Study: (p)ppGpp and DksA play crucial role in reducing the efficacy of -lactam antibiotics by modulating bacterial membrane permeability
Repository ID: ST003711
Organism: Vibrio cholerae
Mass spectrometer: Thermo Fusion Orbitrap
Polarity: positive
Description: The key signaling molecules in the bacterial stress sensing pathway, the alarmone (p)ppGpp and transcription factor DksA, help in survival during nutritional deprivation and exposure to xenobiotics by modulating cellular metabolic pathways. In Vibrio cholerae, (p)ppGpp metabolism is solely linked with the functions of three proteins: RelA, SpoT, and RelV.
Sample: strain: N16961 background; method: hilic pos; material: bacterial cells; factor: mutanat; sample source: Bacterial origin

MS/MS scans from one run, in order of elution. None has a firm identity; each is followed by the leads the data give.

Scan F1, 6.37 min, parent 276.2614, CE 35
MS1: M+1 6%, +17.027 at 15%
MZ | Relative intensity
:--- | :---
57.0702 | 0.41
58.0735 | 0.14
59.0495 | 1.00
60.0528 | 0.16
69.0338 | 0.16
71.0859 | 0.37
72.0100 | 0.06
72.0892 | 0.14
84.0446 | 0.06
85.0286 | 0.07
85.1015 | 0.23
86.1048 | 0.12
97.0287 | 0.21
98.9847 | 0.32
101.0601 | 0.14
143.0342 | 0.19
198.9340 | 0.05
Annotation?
Likely formula C16H34O3 ([M+H]+, ion C16H35O3+). The selected precursor is its M+1 isotope peak. (p = 0.90)

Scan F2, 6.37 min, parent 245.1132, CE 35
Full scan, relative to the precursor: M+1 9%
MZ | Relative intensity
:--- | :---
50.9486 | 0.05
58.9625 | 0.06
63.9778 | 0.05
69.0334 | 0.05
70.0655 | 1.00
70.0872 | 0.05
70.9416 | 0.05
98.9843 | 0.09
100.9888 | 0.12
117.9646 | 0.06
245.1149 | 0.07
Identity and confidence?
Ion formula C10H17N2O5+; adduct and structure open. This scan alone may not settle the call. (p = 0.90).
Annotated peaks: 69.0334: C4H5O+; 70.0655: C4H8N+; 245.1149: C10H17N2O5+ (precursor)
Structure candidates for C10H16N2O5 [M+H]+, most likely first: Prolylglutamic acid, O=C(O)CCC(NC(=O)C1CCCN1)C(=O)O, p=0.30; something else, p=0.70

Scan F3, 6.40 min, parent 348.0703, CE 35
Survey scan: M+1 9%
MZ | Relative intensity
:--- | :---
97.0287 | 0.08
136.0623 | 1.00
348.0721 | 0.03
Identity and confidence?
Tentatively adenosine 5'-monophosphate, Nc1ncnc2c1ncn2C1OC(COP(=O)(O)O)C(O)C1O or a related isomer (C10H14N5O7P, [M+H]+). (p = 0.53).
Annotated peaks: 97.0287: C5H5O2+; 136.0623: C5H6N5+; 348.0721: C10H15N5O7P+ (precursor)
Structure candidates, most likely first: adenosine 5'-monophosphate, Nc1ncnc2c1ncn2C1OC(COP(=O)(O)O)C(O)C1O as [M+H]+, p=0.48; 2'-Adenylic acid, Nc1ncnc2c1ncn2C1OC(CO)C(O)C1OP(=O)(O)O as [M+H]+, p=0.11; 3'-AMP, Nc1ncnc2c1ncn2C1OC(CO)C(OP(=O)(O)O)C1O as [M+H]+, p=0.04; Alpha-adenosine monophosphate, Nc1ncnc2ncn(C3OC(COP(=O)(O)O)C(O)C3O)c12 as [M+H]+, p=0.03; Nc1ncnc2c1ncn2C1OC(CO)C(O[P+](O)(O)O)C1O as [M]+, p=0.03; something else, p=0.31

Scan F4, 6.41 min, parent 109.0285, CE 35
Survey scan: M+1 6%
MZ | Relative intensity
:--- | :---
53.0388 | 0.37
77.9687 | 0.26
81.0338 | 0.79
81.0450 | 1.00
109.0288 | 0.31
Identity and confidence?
Ion formula C6H5O2+; adduct and structure open.

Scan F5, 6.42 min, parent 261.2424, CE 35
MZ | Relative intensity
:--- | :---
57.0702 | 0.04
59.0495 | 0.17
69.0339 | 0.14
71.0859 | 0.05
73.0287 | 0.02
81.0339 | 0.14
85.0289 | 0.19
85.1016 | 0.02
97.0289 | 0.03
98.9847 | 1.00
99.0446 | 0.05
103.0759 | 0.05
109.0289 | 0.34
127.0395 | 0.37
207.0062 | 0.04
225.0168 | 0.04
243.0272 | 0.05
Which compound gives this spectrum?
Ion formula C15H33O3+; adduct and structure open. This scan alone may not settle the call. The spectrum may be mixed.

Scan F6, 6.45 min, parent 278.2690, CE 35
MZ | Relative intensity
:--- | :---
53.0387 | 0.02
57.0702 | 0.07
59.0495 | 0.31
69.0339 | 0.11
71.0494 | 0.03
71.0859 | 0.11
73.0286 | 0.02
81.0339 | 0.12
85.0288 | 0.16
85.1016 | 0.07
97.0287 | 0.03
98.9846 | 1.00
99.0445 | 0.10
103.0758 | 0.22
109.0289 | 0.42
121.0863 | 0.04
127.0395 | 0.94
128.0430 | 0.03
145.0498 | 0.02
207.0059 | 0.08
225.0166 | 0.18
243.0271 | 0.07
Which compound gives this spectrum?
Tentative composition C15H36NO3+. The spectrum may be mixed.

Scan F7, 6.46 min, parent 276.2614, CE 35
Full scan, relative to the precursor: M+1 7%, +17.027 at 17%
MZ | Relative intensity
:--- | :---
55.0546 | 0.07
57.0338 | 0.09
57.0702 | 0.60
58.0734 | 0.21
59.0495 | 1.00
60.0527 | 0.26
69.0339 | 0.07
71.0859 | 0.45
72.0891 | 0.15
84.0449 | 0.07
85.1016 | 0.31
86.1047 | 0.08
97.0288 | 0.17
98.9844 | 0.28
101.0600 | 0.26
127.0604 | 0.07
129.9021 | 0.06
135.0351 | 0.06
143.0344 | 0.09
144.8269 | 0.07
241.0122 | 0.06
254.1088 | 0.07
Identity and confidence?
Likely formula C16H34O3 ([M+H]+, ion C16H35O3+). The selected precursor is its M+1 isotope peak. (p = 0.90)

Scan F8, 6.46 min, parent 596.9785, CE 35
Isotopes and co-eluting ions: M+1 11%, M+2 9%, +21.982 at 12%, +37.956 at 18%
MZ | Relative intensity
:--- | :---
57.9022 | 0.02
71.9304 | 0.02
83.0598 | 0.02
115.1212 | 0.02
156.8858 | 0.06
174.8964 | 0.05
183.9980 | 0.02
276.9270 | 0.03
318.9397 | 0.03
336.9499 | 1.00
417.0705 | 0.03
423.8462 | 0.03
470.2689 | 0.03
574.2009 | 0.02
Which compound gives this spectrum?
Likely inorganic or metal-containing ion. (p = 0.80)

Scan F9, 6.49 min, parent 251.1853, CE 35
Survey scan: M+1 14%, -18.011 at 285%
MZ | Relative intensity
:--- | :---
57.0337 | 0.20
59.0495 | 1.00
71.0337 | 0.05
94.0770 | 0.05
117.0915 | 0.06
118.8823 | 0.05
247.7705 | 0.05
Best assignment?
Tentatively Tetrapropylene glycol, CC(O)COC(C)COC(C)COC(C)CO or a related isomer (C12H26O5, [M+H]+). Likely class: Organooxygen compounds. (p = 0.51).
Annotated peaks: 57.0337: C3H5O+; 59.0495: C3H7O+; 117.0915: C6H13O2+
Structure candidates for C12H26O5 [M+H]+, most likely first: Tetrapropylene glycol, CC(O)COC(C)COC(C)COC(C)CO, p=0.38; CC(O)COCC(C)OC(C)COCC(C)O, p=0.07; 1-[2-[2-(2-hydroxypropoxy)propoxy]propoxy]propan-2-ol, CC(O)COCC(C)OCC(C)OCC(C)O, p=0.06; 3-[3-[3-(3-hydroxypropoxy)propoxy]propoxy]propan-1-ol, OCCCOCCCOCCCOCCCO, p=0.04; something else, p=0.45

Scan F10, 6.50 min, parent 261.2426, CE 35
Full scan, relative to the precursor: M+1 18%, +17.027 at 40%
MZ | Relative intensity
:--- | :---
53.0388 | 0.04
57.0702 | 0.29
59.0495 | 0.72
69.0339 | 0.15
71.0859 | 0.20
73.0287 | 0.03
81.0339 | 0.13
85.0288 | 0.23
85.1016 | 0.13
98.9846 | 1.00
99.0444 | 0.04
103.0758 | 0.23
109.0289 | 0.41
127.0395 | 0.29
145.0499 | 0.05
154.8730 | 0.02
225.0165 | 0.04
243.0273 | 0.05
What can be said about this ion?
Ion formula C15H33O3+; adduct and structure open.

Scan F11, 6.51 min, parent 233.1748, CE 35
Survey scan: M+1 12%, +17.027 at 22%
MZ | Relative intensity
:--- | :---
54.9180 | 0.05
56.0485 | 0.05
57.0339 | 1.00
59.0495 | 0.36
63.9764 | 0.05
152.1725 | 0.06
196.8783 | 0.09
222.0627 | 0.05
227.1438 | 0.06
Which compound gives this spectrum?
Ion formula C12H25O4+; adduct and structure open. This scan alone may not settle the call. (p = 0.96).
Annotated peaks: 57.0339: C3H5O+; 59.0495: C3H7O+

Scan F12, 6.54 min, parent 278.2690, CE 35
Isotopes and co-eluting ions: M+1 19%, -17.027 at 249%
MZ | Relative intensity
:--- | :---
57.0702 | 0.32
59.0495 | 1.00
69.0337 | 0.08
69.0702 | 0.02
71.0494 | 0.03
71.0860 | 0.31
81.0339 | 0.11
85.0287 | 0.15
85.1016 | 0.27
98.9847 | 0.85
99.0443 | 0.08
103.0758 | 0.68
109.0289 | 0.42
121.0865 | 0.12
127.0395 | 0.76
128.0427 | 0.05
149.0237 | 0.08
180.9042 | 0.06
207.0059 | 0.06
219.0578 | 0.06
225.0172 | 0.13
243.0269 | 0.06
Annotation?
Tentatively 1-[2-(2-methoxyethoxy)ethoxy]decane, CCCCCCCCCCOCCOCCOC or a related isomer (C15H32O3, [M+NH4]+). (p = 0.63).
Annotated peaks: 57.0702: C4H9+; 59.0495: C3H7O+; 69.0337: C4H5O+; 71.0860: C5H11+; 85.1016: C6H13+; 103.0758: C5H11O2+; 121.0865: C5H13O3+
Structure candidates for C15H32O3 [M+NH4]+, most likely first: 1-[2-(2-methoxyethoxy)ethoxy]decane, CCCCCCCCCCOCCOCCOC, p=0.63; something else, p=0.37

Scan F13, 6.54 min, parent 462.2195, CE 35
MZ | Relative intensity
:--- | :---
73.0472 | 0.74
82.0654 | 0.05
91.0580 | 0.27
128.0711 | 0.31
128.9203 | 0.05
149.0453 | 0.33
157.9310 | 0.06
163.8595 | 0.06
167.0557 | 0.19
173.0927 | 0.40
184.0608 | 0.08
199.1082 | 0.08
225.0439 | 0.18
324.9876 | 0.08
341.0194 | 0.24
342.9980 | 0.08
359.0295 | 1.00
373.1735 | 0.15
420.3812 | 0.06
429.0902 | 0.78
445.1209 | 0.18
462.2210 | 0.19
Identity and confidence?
Likely siloxane background ion. (p = 0.95) The spectrum may be mixed.

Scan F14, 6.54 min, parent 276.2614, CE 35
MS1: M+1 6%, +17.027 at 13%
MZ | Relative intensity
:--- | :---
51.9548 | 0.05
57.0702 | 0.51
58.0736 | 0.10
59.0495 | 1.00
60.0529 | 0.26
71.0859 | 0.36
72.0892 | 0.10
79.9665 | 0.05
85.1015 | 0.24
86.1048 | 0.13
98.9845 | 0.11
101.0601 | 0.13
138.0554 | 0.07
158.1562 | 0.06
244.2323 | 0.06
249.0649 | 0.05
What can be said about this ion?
Likely formula C16H34O3 ([M+H]+, ion C16H35O3+). The selected precursor is its M+1 isotope peak. (p = 0.92)

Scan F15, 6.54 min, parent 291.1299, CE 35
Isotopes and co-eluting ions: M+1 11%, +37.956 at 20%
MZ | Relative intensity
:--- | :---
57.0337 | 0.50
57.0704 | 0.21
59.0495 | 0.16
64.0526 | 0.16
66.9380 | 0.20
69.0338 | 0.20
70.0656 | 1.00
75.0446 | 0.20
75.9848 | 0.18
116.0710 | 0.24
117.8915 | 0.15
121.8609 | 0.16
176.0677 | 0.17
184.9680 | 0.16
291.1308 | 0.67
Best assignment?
Tentatively Argininosuccinic acid, N=C(NCCCC(N)C(=O)O)NC(CC(=O)O)C(=O)O or a related isomer (C10H18N4O6, [M+H]+). Likely class: Carboxylic acids and derivatives. This scan alone may not settle the call. (p = 0.58).
Annotated peaks: 57.0337: C3H5O+; 57.0704: C4H9+; 59.0495: C3H7O+; 69.0338: C4H5O+; 70.0656: C4H8N+; 75.0446: C3H7O2+; 116.0710: C5H10NO2+; 176.0677: C5H10N3O4+; 291.1308: C10H19N4O6+ (precursor)
Structure candidates for C10H18N4O6 [M+H]+, most likely first: Argininosuccinic acid, N=C(NCCCC(N)C(=O)O)NC(CC(=O)O)C(=O)O, p=0.37; something else, p=0.63

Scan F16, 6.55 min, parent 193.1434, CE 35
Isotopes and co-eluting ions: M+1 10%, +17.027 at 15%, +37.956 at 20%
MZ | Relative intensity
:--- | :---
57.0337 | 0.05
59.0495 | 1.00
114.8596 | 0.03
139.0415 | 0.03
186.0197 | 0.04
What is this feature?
Likely formula C9H20O4 ([M+H]+, ion C9H21O4+). (p = 0.72).
Annotated peaks: 57.0337: C3H5O+; 59.0495: C3H7O+
Structure candidates for C9H20O4 [M+H]+, most likely first: 2-[2-(2-hydroxypropoxy)propoxy]propan-1-ol, CC(O)COC(C)COC(C)CO, p=0.30; CC(CO)OCCCOCCCO (in silico), p=0.04; something else, p=0.66

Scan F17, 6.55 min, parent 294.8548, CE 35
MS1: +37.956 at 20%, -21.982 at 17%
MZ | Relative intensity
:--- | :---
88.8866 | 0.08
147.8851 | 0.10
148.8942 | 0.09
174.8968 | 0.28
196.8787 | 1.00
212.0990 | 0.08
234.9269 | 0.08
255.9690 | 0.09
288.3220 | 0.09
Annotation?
Likely inorganic or metal-containing ion. (p = 0.65)

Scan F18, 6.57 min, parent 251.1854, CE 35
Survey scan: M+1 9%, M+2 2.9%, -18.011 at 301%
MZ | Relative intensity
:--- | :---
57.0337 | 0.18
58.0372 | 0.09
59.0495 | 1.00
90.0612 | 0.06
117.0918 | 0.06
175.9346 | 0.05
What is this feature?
Tentatively Tetrapropylene glycol, CC(O)COC(C)COC(C)COC(C)CO or a related isomer (C12H26O5, [M+H]+). Likely class: Organooxygen compounds. (p = 0.51).
Annotated peaks: 57.0337: C3H5O+; 59.0495: C3H7O+; 117.0918: C6H13O2+
Structure candidates for C12H26O5 [M+H]+, most likely first: Tetrapropylene glycol, CC(O)COC(C)COC(C)COC(C)CO, p=0.38; CC(O)COCC(C)OC(C)COCC(C)O, p=0.07; 1-[2-[2-(2-hydroxypropoxy)propoxy]propoxy]propan-2-ol, CC(O)COCC(C)OCC(C)OCC(C)O, p=0.06; 3-[3-[3-(3-hydroxypropoxy)propoxy]propoxy]propan-1-ol, OCCCOCCCOCCCOCCCO, p=0.04; something else, p=0.45

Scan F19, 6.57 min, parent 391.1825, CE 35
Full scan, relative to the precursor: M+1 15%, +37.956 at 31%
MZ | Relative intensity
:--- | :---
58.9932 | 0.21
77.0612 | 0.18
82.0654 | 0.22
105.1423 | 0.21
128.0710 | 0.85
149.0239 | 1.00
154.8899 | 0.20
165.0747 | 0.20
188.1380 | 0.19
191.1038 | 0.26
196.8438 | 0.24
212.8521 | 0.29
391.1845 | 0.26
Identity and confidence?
Tentative composition C15H27N4O8+. (p = 0.74).
Annotated peaks: 82.0654: C5H8N+; 128.0710: C6H10NO2+; 149.0239: C8H5O3+; 191.1038: C7H15N2O4+; 391.1845: C15H27N4O8+ (precursor)
Structure candidates for C15H26N4O8 [M+H]+, most likely first: alanyl-gamma-glutamyl-meso-diaminopimelic acid, CC(N)C(=O)NC(CCC(=O)NC(CCCC(N)C(=O)O)C(=O)O)C(=O)O, p=0.43; CC(N)C(=O)NC(CCC(=O)O)C(=O)NC(CCCC(N)C(=O)O)C(=O)O, p=0.06; something else, p=0.51

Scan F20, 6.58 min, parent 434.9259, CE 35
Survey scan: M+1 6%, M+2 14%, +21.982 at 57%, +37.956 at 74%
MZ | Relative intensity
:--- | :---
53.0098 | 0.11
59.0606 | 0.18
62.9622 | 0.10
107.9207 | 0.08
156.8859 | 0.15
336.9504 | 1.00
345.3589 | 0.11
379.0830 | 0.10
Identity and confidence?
Likely inorganic or metal-containing ion. (p = 0.80)

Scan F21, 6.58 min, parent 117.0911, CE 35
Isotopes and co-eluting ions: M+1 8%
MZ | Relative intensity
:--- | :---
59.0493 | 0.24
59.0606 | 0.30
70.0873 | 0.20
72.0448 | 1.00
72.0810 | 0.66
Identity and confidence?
Tentative composition C6H13O2+. May be an in-source fragment. Much of the strong signal is not assigned to this ion.

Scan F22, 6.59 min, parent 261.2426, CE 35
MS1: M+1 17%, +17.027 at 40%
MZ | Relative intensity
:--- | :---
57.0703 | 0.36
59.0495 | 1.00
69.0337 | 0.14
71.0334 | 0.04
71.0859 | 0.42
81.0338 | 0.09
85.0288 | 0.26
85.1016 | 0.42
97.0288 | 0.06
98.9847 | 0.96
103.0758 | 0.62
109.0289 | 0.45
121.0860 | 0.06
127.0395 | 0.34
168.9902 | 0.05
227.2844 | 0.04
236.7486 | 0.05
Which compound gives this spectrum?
Tentatively 1-[2-(2-methoxyethoxy)ethoxy]decane, CCCCCCCCCCOCCOCCOC or a related isomer (C15H32O3, [M+H]+). Likely class: Organooxygen compounds. (p = 0.62).
Annotated peaks: 57.0703: C4H9+; 59.0495: C3H7O+; 69.0337: C4H5O+; 71.0859: C5H11+; 85.1016: C6H13+; 103.0758: C5H11O2+; 121.0860: C5H13O3+
Structure candidates for C15H32O3 [M+H]+, most likely first: 1-[2-(2-methoxyethoxy)ethoxy]decane, CCCCCCCCCCOCCOCCOC, p=0.62; something else, p=0.38
